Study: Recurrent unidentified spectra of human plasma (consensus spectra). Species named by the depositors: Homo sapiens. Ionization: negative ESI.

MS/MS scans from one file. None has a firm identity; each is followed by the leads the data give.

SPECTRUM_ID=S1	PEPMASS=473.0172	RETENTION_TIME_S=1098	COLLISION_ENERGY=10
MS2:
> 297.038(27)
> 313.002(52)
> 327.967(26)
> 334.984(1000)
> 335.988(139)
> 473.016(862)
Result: Formula candidates: C21H18BrN2O4S- (100% of fragment height).

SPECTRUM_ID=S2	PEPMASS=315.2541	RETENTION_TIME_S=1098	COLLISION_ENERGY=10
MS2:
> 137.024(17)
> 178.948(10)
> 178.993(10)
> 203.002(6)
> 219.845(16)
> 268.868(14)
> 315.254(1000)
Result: Tentative composition C18H35O4-.

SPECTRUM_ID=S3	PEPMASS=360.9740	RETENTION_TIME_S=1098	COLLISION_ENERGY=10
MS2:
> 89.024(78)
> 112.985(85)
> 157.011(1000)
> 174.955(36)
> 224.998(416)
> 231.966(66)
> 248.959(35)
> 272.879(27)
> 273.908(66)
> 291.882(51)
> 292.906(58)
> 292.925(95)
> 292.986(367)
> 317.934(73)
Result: Reads as inorganic or metal-containing ion.

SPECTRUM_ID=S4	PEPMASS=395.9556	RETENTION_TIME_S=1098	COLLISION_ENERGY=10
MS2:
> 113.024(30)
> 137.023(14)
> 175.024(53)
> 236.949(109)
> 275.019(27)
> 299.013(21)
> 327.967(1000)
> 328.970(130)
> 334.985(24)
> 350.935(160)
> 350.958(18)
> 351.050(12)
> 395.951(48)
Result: Reads as inorganic or metal-containing ion.

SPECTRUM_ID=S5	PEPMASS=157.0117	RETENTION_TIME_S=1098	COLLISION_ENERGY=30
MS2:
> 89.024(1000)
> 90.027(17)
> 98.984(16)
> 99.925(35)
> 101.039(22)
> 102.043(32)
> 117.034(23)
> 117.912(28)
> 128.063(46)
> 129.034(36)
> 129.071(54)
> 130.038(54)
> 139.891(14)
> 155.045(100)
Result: By mass alone: 89.024 C3H5O3-. Commonly read as 89.024 (lactate), though other structures fit.

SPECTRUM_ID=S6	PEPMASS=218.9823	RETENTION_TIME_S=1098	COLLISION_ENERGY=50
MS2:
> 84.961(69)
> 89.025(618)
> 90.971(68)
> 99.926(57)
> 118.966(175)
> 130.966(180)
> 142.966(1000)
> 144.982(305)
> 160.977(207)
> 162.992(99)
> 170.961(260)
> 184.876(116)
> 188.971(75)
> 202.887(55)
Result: Reads as inorganic or metal-containing ion.

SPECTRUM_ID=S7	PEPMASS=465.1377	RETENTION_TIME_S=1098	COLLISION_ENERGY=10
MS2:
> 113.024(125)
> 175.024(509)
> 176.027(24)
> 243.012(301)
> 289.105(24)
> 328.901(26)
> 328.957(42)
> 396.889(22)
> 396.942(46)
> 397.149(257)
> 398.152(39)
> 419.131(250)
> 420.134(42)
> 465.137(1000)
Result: Neutral losses: CH2O2 to 419.131. By mass alone: 113.024 C5H5O3-. Commonly read as 113.024 (hexuronic acid or hexose fragment), though other structures fit.

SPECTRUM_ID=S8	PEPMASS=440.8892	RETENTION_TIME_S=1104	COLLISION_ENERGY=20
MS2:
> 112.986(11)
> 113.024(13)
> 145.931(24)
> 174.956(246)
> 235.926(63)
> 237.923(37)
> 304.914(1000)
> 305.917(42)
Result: Formula candidates: C12H8BrCl2N2O7- (80% of fragment height).

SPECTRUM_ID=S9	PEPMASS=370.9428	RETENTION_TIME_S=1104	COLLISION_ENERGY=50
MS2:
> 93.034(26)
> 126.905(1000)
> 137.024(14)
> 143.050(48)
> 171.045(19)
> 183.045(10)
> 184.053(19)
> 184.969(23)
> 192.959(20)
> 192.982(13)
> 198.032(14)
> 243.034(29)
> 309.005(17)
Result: Reads as inorganic or metal-containing ion.

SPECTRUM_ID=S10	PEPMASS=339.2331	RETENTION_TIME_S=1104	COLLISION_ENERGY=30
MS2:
> 119.931(30)
> 156.999(48)
> 163.113(1000) "C11H15O- (loss of C12H16O)"
> 164.116(72)
> 193.134(22)
> 203.014(25)
> 208.953(36)
> 238.895(33)
> 271.049(27)
> 277.095(31)
> 280.905(35)
> 310.861(13)
> 321.192(23)
> 339.233(806) "C23H31O2- precursor"
Result: Tentatively 2,2`-Methylenebis(6-tert-butyl-p-cresol), Cc1cc(Cc2cc(C)cc(C(C)(C)C)c2O)c(O)c(C(C)(C)C)c1 (C23H32O2, [M-H]-). Likely class: Benzene and substituted derivatives.
Chance of each structure for C23H32O2 [M-H]-: 2,2`-Methylenebis(6-tert-butyl-p-cresol), Cc1cc(Cc2cc(C)cc(C(C)(C)C)c2O)c(O)c(C(C)(C)C)c1: 58% | Cc1cc(O)c(C(C)(C)C)cc1Cc1cc(C(C)(C)C)c(O)cc1C: 6% | CCC(C)(C)c1ccc(O)c(Cc2cc(C(C)(C)CC)ccc2O)c1: 5% | Cc1cc(C(C)(C)C)cc(Cc2cc(C(C)(C)C)cc(C)c2O)c1O: 5% | Cc1cc(C(C)(C)C)cc(O)c1Cc1c(C)cc(C(C)(C)C)cc1O: 4% | none of these: 22%

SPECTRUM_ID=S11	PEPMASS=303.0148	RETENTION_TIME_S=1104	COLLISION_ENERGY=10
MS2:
> 137.024(36)
> 166.924(7)
> 215.034(15) "C12H7O4- (loss of C2O4)"
> 231.029(10) "C12H7O5- (loss of C2O3)"
> 235.926(51)
> 235.952(7)
> 256.970(76)
> 259.024(238) "C13H7O6- (loss of CO2)"
> 260.028(27)
> 275.019(8)
> 283.977(8)
> 285.004(123)
> 285.923(137)
> 303.014(1000) "C14H7O8- precursor"
Result: Likely formula C14H8O8 ([M-H]-, ion C14H7O8-).

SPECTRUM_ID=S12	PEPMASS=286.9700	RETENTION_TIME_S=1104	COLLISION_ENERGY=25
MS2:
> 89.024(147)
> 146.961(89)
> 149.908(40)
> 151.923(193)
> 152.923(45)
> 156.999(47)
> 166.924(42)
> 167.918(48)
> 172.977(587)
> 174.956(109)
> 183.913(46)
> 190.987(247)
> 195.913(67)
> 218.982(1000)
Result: Reads as inorganic or metal-containing ion.

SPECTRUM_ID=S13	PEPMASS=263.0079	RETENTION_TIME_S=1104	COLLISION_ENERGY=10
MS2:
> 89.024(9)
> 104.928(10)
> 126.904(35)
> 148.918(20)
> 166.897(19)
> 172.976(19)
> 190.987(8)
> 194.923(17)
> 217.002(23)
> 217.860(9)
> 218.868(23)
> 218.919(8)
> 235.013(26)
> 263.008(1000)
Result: Reads as inorganic or metal-containing ion.

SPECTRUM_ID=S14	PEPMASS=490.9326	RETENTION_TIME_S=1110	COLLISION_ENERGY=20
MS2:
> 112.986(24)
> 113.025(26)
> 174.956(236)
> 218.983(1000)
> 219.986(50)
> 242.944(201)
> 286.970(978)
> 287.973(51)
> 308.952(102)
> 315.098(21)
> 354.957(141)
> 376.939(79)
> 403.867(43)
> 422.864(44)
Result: Reads as inorganic or metal-containing ion.

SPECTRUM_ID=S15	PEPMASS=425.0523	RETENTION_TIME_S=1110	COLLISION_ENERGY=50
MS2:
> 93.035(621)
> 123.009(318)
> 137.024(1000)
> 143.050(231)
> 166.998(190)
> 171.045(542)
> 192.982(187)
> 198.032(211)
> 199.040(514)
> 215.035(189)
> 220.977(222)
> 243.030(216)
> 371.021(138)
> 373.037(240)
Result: Neutral losses: 3 H2O to 371.021. By mass alone: 93.035 C6H5O-. Commonly read as 93.035 (phenolate), though other structures fit.
